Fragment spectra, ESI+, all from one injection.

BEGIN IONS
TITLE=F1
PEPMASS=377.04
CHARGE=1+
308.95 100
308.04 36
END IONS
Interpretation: Likely metal adduct ion. Retention time: 1786 s. Energy setting: 35.

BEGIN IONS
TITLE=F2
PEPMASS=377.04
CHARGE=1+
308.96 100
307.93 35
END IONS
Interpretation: Likely inorganic or metal-containing ion. Retention time: 1788 s. Energy setting: 35.

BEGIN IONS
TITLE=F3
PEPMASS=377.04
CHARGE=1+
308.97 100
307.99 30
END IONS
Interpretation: Likely inorganic or metal-containing ion. This scan alone may not settle the call. Retention time: 1791 s. Energy setting: 35.

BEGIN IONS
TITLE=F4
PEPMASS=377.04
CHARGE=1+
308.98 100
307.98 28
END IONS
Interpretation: Likely inorganic or metal-containing ion. This scan alone may not settle the call. Retention time: 1793 s. Energy setting: 35.

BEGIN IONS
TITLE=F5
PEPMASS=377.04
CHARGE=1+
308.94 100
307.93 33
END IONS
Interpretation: Likely inorganic or metal-containing ion. This scan alone may not settle the call. Retention time: 1795 s. Energy setting: 35.

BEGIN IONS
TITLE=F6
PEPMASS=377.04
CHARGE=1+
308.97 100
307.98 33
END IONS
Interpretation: Likely inorganic or metal-containing ion. This scan alone may not settle the call. Retention time: 1797 s. Energy setting: 35.

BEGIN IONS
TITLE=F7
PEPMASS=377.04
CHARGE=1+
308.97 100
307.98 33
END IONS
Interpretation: Likely inorganic or metal-containing ion. This scan alone may not settle the call. Retention time: 1799 s. Energy setting: 35.

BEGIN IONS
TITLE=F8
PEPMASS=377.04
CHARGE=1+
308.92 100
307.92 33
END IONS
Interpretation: Likely inorganic or metal-containing ion. This scan alone may not settle the call. Retention time: 1806 s. Energy setting: 35.

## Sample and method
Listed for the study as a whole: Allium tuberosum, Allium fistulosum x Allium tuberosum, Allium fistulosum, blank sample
Mass spectrometer: LTQ-FT (Thermo Fisher Scientific)
Sample metadata: organism: Allium fistulosum; cultivar: Nissatonegi; tissue: leaf
Project: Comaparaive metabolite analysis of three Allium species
